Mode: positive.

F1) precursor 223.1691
m/z 223.1692;100[C14H23O2+ (precursor)] 200.9727;7 197.0996;3 188.0798;1 177.9565;5 177.1638;11[C13H21+ (CH2O2 lost)] 174.9948;1 165.0569;3 156.9841;3 155.9747;8 153.9613;1 149.0252;3 147.0456;3 132.9600;1 121.1025;3[C9H13+ (C5H10O2 lost)] 121.0657;2[C8H9O+ (C6H14O lost)] 119.0859;2[C9H11+ (C5H12O2 lost)] 115.0545;4[C9H7+ (C5H16O2 lost)] 111.0441;7[C6H7O2+ (C8H16 lost)] 109.1023;3[C8H13+ (C6H10O2 lost)] 107.0856;8[C8H11+ (C6H12O2 lost)] 97.0658;3[C6H9O+ (C8H14O lost)] 95.0856;5[C7H11+ (C7H12O2 lost)] 95.0500;1[C6H7O+ (C8H16O lost)] 94.0736;1 93.0699;17[C7H9+ (C7H14O2 lost)] 91.0541;4[C7H7+ (C7H16O2 lost)] 83.0492;10[C5H7O+ (C9H16O lost)] 81.0699;9[C6H9+ (C8H14O2 lost)] 79.0543;12[C6H7+ (C8H16O2 lost)] 71.0498;1[C4H7O+ (C10H16O lost)] 69.0707;3[C5H9+ (C9H14O2 lost)] 67.0546;6[C5H7+ (C9H16O2 lost)] 57.0706;1[C4H9+ (C10H14O2 lost)] 56.9655;1 55.0547;5[C4H7+ (C10H16O2 lost)]
ID: C14H23O2+; most likely C14H22O2 as [M+H]+. No structure assigned. It comes off at 3.6 min.

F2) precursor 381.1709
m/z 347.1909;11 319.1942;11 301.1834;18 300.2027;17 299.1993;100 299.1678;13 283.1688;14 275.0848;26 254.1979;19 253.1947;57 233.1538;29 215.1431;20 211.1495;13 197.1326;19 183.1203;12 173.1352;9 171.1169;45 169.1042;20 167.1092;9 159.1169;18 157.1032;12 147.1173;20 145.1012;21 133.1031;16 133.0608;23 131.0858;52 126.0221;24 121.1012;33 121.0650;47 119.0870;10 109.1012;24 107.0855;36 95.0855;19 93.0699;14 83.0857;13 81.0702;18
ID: Small ions: 171.1169 C13H15+, 159.1169 C12H15+, 147.1173 C11H15+, 145.1012 C11H13+, 131.0858 C10H11+, 121.1012 C9H13+, 109.1012 C8H13+, 107.0855 C8H11+, 95.0855 C7H11+, 93.0699 C7H9+, 83.0857 C6H11+, 81.0702 C6H9+. It comes off at 3.6 min.

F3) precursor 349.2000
m/z 349.2025;33[C20H29O5+ (precursor)] 333.2113;19 332.1954;21 331.1911;42[C20H27O4+ (H2O lost)] 317.1490;19 315.1998;16 313.1835;14 303.1951;52[C19H27O3+ (CH2O2 lost)] 287.2044;25 286.1875;15 285.1843;74[C19H25O2+ (CH2O2 + H2O lost)] 285.1227;39 269.1935;25 267.1777;21 257.1895;16[C18H25O+ (C2H4O4 lost)] 257.1319;28 239.1792;17[C18H23+ (C2H6O5 lost)] 189.1640;18[C14H21+ (C6H8O5 lost)] 161.1325;14[C12H17+ (C8H12O5 lost)] 159.1169;20[C12H15+ (C8H14O5 lost)] 147.1171;28[C11H15+] 145.1014;14[C11H13+] 135.1172;13[C10H15+] 133.1014;26[C10H13+] 131.0857;14[C10H11+] 126.0221;100 121.1014;26[C9H13+] 119.0856;16[C9H11+] 109.1012;26[C8H13+] 107.0855;26[C8H11+] 105.0699;14[C8H9+] 95.0855;31[C7H11+] 93.0699;19[C7H9+] 83.0856;15[C6H11+] 81.0700;25[C6H9+] 60.0448;19
ID: C20H29O5+; most likely C20H28O5 as [M+H]+. No structure assigned. It comes off at 3.6 min.

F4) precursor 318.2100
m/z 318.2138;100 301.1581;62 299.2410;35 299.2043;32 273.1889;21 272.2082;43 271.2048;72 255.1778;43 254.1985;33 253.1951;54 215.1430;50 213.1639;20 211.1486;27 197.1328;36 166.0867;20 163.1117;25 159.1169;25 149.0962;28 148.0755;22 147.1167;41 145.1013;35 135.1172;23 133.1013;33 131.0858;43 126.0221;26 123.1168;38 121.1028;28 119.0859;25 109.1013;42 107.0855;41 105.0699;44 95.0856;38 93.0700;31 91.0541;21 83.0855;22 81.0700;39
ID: Mass differences fit CH3NO to 273.1889. Small ions: 123.1168 C9H15+, 109.1013 C8H13+, 107.0855 C8H11+, 105.0699 C8H9+, 95.0856 C7H11+, 93.0700 C7H9+, 91.0541 C7H7+, 83.0855 C6H11+, 81.0700 C6H9+. It comes off at 3.6 min.

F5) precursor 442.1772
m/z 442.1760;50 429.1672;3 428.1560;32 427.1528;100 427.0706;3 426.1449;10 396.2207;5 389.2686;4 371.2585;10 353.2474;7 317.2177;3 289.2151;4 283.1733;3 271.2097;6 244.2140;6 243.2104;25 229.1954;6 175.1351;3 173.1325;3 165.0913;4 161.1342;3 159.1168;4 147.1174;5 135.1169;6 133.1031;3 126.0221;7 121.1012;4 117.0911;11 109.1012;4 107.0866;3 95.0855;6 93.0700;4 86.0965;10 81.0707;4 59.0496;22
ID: Small ions: 135.1169 C10H15+, 95.0855 C7H11+, 86.0965 C5H12N+, 59.0496 C3H7O+. It comes off at 3.7 min.

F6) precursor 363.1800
m/z 347.1847;15 346.1739;18 345.1697;17[C20H25O5+ (H2O lost)] 329.1746;23 328.1636;15 327.1579;16[C20H23O4+ (2 H2O lost)] 319.1911;13[C19H27O4+ (CO2 lost)] 318.1733;16 317.1747;16[C19H25O4+ (CH2O2 lost)] 301.1790;26[C19H25O3+ (CH2O3 lost)] 299.1660;16[C19H23O3+ (CH2O2 + H2O lost)] 284.1767;13[C19H24O2+•] 283.1686;100[C19H23O2+ (CH4O4 lost)] 282.1608;10[C19H22O2+•] 281.1528;41[C19H21O2+ (CH6O4 lost)] 273.1858;12[C18H25O2+ (C2H2O4 lost)] 255.1739;11[C18H23O+ (C2H4O5 lost)] 237.1635;44[C18H21+ (C2H6O6 lost)] 203.1069;15[C13H15O2+ (C7H12O4 lost)] 193.1614;10 189.0912;23[C12H13O2+ (C8H14O4 lost)] 180.1022;14 175.1481;12[C13H19+ (C7H8O6 lost)] 167.0711;12[C9H11O3+ (C11H16O3 lost)] 159.0444;12[C10H7O2+] 147.1187;10 133.1028;10 131.0858;16[C10H11+] 126.0221;63 121.1026;17 109.1013;19[C8H13+] 107.0856;21[C8H11+] 95.0855;27[C7H11+] 93.0699;11[C7H9+] 83.0862;11[C6H11+] 81.0701;16[C6H9+]
ID: C20H27O6+; most likely C20H26O6 as [M+H]+. No structure assigned. It comes off at 3.5 min.

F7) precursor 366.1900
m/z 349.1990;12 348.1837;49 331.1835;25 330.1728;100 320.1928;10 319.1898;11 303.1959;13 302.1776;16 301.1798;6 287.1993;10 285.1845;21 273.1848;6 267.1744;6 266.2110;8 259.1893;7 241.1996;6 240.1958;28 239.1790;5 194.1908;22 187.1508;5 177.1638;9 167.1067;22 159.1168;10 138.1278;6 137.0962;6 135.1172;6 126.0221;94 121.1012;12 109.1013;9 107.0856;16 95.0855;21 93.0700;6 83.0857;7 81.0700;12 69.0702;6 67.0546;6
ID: Small ions: 159.1168 C12H15+, 138.1278 C9H16N+, 135.1172 C10H15+, 121.1012 C9H13+, 109.1013 C8H13+, 107.0856 C8H11+, 95.0855 C7H11+, 93.0700 C7H9+, 83.0857 C6H11+, 81.0700 C6H9+, 69.0702 C5H9+, 67.0546 C5H7+. It comes off at 3.6 min.

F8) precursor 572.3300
m/z 550.2256;8 536.3170;8 532.2042;18 520.3107;12 518.2944;14[C29H44NO5S+ (3 H2O lost)] 500.2805;14 462.2758;7 411.2975;9[C20H43O8+ (C9H7NS lost)] 375.2747;9 365.2851;9 337.2528;10 319.2416;22 271.2092;7[C16H31OS+] 253.1989;9[C16H29S+] 236.0587;19[C8H14NO5S+] 213.1664;7[C13H25S+] 211.1514;7[C13H23S+] 199.1515;8[C12H23S+] 185.1354;8[C11H21S+] 173.1324;9[C13H17+] 171.1171;9[C13H15+] 161.1343;8 159.1189;15 157.1034;7[C9H17S+] 147.1186;9 145.1018;10[C11H13+] 133.1030;9 126.0221;100[C2H8NO3S+] 121.1029;9 119.0871;8 109.1025;7 107.0854;10[C8H11+] 95.0854;9[C7H11+] 86.0973;12[C5H12N+] 81.0706;7[C6H9+] 70.0654;9[C4H8N+]
ID: Tentative composition C29H50NO8S+. This scan alone may not settle the call. It comes off at 3.6 min.

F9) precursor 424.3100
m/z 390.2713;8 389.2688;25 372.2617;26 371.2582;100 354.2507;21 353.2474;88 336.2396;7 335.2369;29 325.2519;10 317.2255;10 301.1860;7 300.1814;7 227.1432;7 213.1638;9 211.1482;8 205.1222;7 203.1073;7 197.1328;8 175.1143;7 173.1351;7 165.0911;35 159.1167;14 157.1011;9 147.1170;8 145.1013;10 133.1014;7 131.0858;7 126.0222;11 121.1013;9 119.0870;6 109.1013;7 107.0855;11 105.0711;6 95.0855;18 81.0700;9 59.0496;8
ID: Small ions: 159.1167 C12H15+, 157.1011 C12H13+, 147.1170 C11H15+, 145.1013 C11H13+, 133.1014 C10H13+, 131.0858 C10H11+, 121.1013 C9H13+, 109.1013 C8H13+, 107.0855 C8H11+, 105.0711 C8H9+, 95.0855 C7H11+, 81.0700 C6H9+, 59.0496 C3H7O+. It comes off at 3.7 min.

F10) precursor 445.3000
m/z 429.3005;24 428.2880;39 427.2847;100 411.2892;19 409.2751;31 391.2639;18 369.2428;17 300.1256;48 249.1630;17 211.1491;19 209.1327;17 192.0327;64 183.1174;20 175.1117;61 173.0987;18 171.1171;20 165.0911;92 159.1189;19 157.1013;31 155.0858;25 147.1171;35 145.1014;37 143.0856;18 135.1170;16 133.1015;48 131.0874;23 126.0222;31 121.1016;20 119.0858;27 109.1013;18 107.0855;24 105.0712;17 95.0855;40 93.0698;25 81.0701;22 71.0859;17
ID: Small ions: 171.1171 C13H15+, 157.1013 C12H13+, 155.0858 C12H11+, 147.1171 C11H15+, 145.1014 C11H13+, 143.0856 C11H11+, 135.1170 C10H15+, 133.1015 C10H13+, 121.1016 C9H13+, 119.0858 C9H11+, 109.1013 C8H13+, 107.0855 C8H11+, 105.0712 C8H9+, 95.0855 C7H11+, 93.0698 C7H9+, 81.0701 C6H9+, 71.0859 C5H11+. It comes off at 3.7 min.

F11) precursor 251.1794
m/z 251.1792;100[C19H23+ (precursor)] 235.1326;5 217.1249;3 210.1361;15 209.1325;77[C16H17+ (C3H6 lost)] 209.1044;3 208.1253;6 205.1444;4 204.1382;6 195.1201;3 194.1120;2 181.1008;5[C14H13+ (C5H10 lost)] 168.0915;3 167.0856;22[C13H11+ (C6H12 lost)] 137.0600;39 120.0822;3 109.1023;3 95.0864;3 81.0707;2
ID: Tentative composition C19H23+. May be an in-source fragment. It comes off at 3.6 min.

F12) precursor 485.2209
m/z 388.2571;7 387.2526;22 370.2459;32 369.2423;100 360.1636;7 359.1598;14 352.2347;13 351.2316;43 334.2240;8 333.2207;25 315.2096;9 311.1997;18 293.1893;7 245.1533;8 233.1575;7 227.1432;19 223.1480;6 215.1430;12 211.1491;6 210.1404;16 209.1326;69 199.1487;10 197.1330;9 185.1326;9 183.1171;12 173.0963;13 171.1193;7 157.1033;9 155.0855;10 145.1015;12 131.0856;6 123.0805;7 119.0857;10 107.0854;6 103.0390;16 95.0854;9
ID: C24H37O8S+; most likely C24H36O8S as [M+H]+. No structure assigned. It comes off at 3.5 min.

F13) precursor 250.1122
m/z 250.1119;51[C11H16N5S+ (precursor)] 233.1351;3 232.1333;17 205.1421;9 204.1385;43[C11H16N4+•] 194.0498;14[C7H8N5S+ (C4H8 lost)] 183.0531;8 182.0498;100[C6H8N5S+ (C5H8 lost)] 176.1070;4 134.0461;5[C5H4N5+ (C6H12S lost)] 69.0702;15[C5H9+ (C6H7N5S lost)]
ID: Tentatively N-(3-methylbut-2-enyl)-2-methylsulfanyl-7H-purin-6-amine, CSc1nc(NCC=C(C)C)c2[nH]cnc2n1 (C11H15N5S, [M+H]+). Class: Imidazopyrimidines. It comes off at 3.7 min.
Possible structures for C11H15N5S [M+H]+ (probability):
  N-(3-methylbut-2-enyl)-2-methylsulfanyl-7H-purin-6-amine, CSc1nc(NCC=C(C)C)c2[nH]cnc2n1 0.69
  not listed 0.31

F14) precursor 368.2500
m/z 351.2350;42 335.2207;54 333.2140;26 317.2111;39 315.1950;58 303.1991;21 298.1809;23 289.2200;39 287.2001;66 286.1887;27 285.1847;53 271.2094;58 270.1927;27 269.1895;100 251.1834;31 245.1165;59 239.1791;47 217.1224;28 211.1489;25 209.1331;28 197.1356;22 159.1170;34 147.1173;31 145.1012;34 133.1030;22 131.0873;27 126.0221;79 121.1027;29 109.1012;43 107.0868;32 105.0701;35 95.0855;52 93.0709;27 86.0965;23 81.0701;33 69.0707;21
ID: Mass differences fit H2O + NH3 to 333.2140. Small ions: 159.1170 C12H15+, 147.1173 C11H15+, 145.1012 C11H13+, 109.1012 C8H13+, 107.0868 C8H11+, 105.0701 C8H9+, 95.0855 C7H11+, 93.0709 C7H9+, 86.0965 C5H12N+, 81.0701 C6H9+, 69.0707 C5H9+. It comes off at 3.6 min.

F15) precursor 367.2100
m/z 367.2095;17[C20H31O6+ (precursor)] 351.2285;22 349.2079;20 333.2112;18 321.2079;17[C19H29O4+ (CH2O2 lost)] 315.2007;36 303.1943;59[C19H27O3+ (CH2O2 + H2O lost)] 298.1793;32[C16H26O5+•] 297.1837;20 287.1996;48[C19H27O2+ (CH4O4 lost)] 286.1871;21 285.1841;100[C19H25O2+ (CH6O4 lost)] 269.1896;76[C19H25O+ (CH6O5 lost)] 267.1740;23[C19H23O+ (CH8O5 lost)] 251.1791;23[C19H23+ (CH8O6 lost)] 239.1795;47[C18H23+ (C2H8O6 lost)] 223.1481;18[C17H19+ (C3H12O6 lost)] 211.1487;18 209.1333;17 197.1910;16[C13H25O+ (C7H6O5 lost)] 185.1354;16 167.1065;18[C10H15O2+] 159.1169;44[C12H15+] 157.1015;16[C12H13+] 147.1170;17[C11H15+] 145.1016;23[C11H13+] 133.1016;18[C10H13+] 131.0859;24[C10H11+] 126.0221;65 121.1013;20[C9H13+] 119.0857;18[C9H11+] 109.1012;37[C8H13+] 107.0855;28[C8H11+] 105.0710;18[C8H9+] 95.0855;38[C7H11+] 81.0700;26[C6H9+]
ID: C20H31O6+; most likely C20H30O6 as [M+H]+. No structure assigned. It comes off at 3.6 min.

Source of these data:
Species: Mus musculus
Mass spectrometer: Q Exactive
Medium: high-fat diet
Method: RPLC positive mode Q Exactive
Health: healthy
Treatment: air (control)
Time: age 10.5 weeks
Material: feces
Genotype: Ldlr knockout
Project: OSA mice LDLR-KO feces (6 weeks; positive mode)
